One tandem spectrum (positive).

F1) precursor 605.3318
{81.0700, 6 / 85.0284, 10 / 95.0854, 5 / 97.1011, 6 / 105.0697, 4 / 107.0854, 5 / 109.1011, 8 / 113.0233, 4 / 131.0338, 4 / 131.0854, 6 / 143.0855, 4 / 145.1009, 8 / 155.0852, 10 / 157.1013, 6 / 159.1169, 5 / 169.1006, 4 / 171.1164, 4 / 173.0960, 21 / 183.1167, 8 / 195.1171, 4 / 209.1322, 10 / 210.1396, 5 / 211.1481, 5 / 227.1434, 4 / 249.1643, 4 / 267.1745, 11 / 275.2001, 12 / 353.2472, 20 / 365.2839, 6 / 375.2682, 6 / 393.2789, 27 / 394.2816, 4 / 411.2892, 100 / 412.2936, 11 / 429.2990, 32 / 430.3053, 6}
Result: Best ion formula, uncertain: C33H49O10+. Another ion of the same compound would help confirm this. Confidence 0.67. Observed at 5.3 min.
Annotated peaks: m/z 81.0700 C6H9+ | m/z 85.0284 C4H5O2+ | m/z 95.0854 C7H11+ | m/z 97.1011 C7H13+ | m/z 105.0697 C8H9+ | m/z 107.0854 C8H11+ | m/z 109.1011 C8H13+ | m/z 113.0233 C5H5O3+ | m/z 131.0338 C5H7O4+ | m/z 131.0854 C10H11+ | m/z 143.0855 C11H11+ | m/z 145.1009 C11H13+ | m/z 155.0852 C12H11+ | m/z 157.1013 C12H13+ | m/z 159.1169 C12H15+ | m/z 169.1006 C13H13+ | m/z 173.0960 C12H13O+ | m/z 183.1167 C14H15+ | m/z 195.1171 C15H15+ | m/z 209.1322 C16H17+ | m/z 211.1481 C16H19+ | m/z 227.1434 C16H19O+ | m/z 249.1643 C19H21+ | m/z 267.1745 C19H23O+ | m/z 275.2001 C18H27O2+ | m/z 353.2472 C24H33O2+ | m/z 365.2839 C26H37O+ | m/z 375.2682 C27H35O+ | m/z 393.2789 C27H37O2+ | m/z 411.2892 C27H39O3+ | m/z 429.2990 C27H41O4+

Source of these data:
Species: Homo sapiens
MS platform: Q Exactive
Preparation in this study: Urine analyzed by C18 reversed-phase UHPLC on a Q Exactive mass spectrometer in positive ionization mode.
Clinical group: healthy
Material: urine
Method: C18 RP-UHPLC positive mode, Q Exactive
Title: SEED Grants - - Urine
